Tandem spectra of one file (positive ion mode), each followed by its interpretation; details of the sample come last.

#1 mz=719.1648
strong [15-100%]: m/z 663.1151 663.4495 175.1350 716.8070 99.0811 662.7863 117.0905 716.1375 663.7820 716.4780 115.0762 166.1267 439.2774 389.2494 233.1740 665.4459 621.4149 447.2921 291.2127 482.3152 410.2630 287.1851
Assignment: Low-mass fragments fit 115.0762 C6H11O2+, 99.0811 C6H11O+. No formula scored well. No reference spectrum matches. It comes off at 559 s.

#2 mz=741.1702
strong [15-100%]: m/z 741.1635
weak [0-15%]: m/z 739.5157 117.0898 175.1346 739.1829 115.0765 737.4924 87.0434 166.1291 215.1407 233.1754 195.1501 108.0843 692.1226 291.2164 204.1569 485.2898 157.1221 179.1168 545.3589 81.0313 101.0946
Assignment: Low-mass fragments fit 87.0434 C4H7O2+. No formula scored well. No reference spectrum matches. It comes off at 555 s.

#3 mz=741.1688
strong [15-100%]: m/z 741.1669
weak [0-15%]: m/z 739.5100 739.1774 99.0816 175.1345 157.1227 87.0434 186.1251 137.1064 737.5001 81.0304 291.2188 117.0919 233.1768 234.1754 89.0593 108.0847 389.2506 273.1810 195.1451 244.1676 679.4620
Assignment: Low-mass fragments fit 157.1227 C9H17O2+, 89.0593 C4H9O2+. Often a marker: 89.0593 (polyethylene glycol unit); isomers are possible. No formula scored well. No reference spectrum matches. It comes off at 554 s.

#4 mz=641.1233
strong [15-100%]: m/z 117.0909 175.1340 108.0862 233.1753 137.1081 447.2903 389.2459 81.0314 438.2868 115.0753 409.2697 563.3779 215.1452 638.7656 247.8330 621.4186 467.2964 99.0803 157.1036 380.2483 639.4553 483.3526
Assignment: Low-mass fragments fit 137.1081 C8H13N2+, 115.0753 C6H11O2+. No formula scored well. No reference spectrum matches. It comes off at 557 s.

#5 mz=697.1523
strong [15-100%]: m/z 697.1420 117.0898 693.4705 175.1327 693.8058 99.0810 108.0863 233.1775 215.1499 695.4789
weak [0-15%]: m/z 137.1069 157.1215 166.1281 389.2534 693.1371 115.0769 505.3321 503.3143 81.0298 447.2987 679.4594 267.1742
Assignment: Low-mass fragments fit 137.1069 C8H13N2+, 99.0810 C6H11O+. No formula scored well. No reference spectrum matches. It comes off at 557 s.

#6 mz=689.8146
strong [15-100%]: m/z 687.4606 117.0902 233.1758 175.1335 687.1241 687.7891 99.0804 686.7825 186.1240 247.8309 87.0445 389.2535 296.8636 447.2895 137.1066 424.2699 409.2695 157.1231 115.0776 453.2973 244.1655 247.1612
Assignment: Low-mass fragments fit 157.1231 C9H17O2+, 99.0804 C6H11O+, 87.0445 C4H7O2+. No formula scored well. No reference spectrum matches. It comes off at 561 s.

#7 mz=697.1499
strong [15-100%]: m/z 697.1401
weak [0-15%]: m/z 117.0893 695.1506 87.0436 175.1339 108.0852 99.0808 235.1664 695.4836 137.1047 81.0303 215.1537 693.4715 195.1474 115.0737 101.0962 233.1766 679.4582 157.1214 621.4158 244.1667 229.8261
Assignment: Low-mass fragments fit 101.0962 C6H13O+, 99.0808 C6H11O+, 87.0436 C4H7O2+. No formula scored well. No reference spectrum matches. It comes off at 559 s.

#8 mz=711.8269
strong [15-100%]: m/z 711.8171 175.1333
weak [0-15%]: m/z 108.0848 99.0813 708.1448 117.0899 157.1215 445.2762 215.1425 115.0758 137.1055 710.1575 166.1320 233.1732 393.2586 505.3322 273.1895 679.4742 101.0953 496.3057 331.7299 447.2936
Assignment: Low-mass fragments fit 115.0758 C6H11O2+, 99.0813 C6H11O+. No formula scored well. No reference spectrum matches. It comes off at 555 s.

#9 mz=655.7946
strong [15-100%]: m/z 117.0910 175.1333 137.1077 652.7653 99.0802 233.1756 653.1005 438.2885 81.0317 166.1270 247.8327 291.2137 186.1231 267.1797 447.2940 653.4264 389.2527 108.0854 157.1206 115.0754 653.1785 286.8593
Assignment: Low-mass fragments fit 137.1077 C8H13N2+, 117.0910 C6H13O2+, 115.0754 C6H11O2+. No formula scored well. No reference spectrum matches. It comes off at 554 s.

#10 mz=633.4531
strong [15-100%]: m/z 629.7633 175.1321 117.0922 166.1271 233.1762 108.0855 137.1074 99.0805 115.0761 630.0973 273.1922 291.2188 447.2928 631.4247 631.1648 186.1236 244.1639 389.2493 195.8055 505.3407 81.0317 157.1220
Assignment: Low-mass fragments fit 137.1074 C8H13N2+, 115.0761 C6H11O2+, 99.0805 C6H11O+. No formula scored well. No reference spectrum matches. It comes off at 558 s.

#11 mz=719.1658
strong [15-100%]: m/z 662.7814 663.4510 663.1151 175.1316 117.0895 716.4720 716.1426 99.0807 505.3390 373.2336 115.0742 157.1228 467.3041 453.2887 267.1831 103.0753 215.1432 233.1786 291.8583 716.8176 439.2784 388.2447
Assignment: Low-mass fragments fit 157.1228 C9H17O2+, 103.0753 C5H11O2+, 99.0807 C6H11O+. No formula scored well. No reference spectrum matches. It comes off at 557 s.

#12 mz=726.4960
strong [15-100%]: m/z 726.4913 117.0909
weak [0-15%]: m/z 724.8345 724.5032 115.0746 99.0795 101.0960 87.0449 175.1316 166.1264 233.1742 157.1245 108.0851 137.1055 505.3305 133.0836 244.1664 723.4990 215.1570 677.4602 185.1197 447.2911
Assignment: Low-mass fragments fit 117.0909 C6H13O2+, 101.0960 C6H13O+. No formula scored well. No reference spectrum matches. It comes off at 556 s.

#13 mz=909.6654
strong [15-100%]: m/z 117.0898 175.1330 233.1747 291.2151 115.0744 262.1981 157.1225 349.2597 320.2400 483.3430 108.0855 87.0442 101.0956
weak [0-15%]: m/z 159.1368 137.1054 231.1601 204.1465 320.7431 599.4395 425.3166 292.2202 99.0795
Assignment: Low-mass fragments fit 157.1225 C9H17O2+, 87.0442 C4H7O2+. No formula scored well. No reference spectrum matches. It comes off at 553 s.

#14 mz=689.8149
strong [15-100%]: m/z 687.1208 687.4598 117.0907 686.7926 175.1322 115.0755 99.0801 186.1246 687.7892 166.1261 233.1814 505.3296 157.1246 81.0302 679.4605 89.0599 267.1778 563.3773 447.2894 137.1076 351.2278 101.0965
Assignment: Low-mass fragments fit 137.1076 C8H13N2+, 115.0755 C6H11O2+, 101.0965 C6H13O+, 89.0599 C4H9O2+. Often a marker: 89.0599 (polyethylene glycol unit); isomers are possible. No formula scored well. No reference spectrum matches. It comes off at 560 s.

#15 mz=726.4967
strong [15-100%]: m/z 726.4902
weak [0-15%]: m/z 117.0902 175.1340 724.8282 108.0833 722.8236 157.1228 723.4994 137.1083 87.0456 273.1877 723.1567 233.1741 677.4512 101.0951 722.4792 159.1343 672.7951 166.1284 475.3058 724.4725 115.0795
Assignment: Low-mass fragments fit 157.1228 C9H17O2+. No formula scored well. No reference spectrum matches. It comes off at 553 s.

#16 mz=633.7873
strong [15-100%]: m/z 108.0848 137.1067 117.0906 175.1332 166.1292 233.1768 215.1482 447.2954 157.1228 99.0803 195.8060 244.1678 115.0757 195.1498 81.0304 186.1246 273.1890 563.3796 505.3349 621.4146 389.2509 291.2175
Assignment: Low-mass fragments fit 157.1228 C9H17O2+, 137.1067 C8H13N2+, 115.0757 C6H11O2+. No formula scored well. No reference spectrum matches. It comes off at 561 s.

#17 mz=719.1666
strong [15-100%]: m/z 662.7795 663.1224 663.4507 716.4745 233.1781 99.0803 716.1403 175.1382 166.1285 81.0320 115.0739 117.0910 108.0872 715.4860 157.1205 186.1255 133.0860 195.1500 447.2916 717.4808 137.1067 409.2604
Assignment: Low-mass fragments fit 137.1067 C8H13N2+, 133.0860 C6H13O3+, 117.0910 C6H13O2+. Often a marker: 133.0860 (polyethylene glycol unit); isomers are possible. No formula scored well. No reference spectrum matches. It comes off at 555 s.

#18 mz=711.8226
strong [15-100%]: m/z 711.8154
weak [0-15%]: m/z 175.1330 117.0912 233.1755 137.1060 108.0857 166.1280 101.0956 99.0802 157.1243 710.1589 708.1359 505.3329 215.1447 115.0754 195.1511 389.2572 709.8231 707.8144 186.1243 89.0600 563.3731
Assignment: Low-mass fragments fit 117.0912 C6H13O2+, 115.0754 C6H11O2+, 89.0600 C4H9O2+. Often a marker: 89.0600 (polyethylene glycol unit); isomers are possible. No formula scored well. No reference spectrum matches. It comes off at 557 s.

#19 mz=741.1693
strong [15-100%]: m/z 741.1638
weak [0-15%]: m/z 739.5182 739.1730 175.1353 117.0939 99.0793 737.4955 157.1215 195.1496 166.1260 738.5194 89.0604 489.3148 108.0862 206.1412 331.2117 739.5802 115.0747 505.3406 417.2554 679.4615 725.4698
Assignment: Low-mass fragments fit 89.0604 C4H9O2+. Often a marker: 89.0604 (polyethylene glycol unit); isomers are possible. No formula scored well. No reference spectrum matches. It comes off at 553 s.

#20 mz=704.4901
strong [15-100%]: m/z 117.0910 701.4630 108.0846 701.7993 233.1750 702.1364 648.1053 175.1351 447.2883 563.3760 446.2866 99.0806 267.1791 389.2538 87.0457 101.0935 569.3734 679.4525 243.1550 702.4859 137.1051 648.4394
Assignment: Low-mass fragments fit 117.0910 C6H13O2+, 99.0806 C6H11O+. No formula scored well. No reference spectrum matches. It comes off at 558 s.

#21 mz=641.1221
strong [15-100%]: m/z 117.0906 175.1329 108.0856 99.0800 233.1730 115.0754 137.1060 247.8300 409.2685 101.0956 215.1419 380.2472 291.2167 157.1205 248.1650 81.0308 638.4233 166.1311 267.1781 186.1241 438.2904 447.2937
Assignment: Low-mass fragments fit 115.0754 C6H11O2+. No formula scored well. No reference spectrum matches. It comes off at 557 s.

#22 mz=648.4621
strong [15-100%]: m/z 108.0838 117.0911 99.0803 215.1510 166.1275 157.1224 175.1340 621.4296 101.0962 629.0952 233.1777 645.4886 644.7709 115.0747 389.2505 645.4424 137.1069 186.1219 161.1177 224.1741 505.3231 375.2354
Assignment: Low-mass fragments fit 161.1177 C8H17O3+, 157.1224 C9H17O2+, 137.1069 C8H13N2+, 117.0911 C6H13O2+, 101.0962 C6H13O+. No formula scored well. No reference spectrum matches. It comes off at 553 s.
